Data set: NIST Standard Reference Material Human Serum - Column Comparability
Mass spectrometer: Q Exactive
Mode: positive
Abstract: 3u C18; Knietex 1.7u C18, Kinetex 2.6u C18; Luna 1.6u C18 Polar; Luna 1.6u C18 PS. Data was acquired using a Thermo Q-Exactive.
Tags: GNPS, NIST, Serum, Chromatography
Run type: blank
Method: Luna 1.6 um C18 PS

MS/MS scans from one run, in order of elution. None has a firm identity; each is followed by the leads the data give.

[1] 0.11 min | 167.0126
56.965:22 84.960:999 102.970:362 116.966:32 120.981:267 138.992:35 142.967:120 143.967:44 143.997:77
Likely inorganic or metal-containing ion.

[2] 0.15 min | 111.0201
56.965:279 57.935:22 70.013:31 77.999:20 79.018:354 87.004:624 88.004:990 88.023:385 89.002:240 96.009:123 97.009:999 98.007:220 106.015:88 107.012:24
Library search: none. Formula: undetermined.

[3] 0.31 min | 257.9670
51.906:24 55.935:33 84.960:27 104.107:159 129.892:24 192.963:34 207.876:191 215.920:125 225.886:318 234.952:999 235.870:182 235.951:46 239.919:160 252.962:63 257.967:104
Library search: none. Formula: undetermined. Precursor loses C3H6 to 215.920.
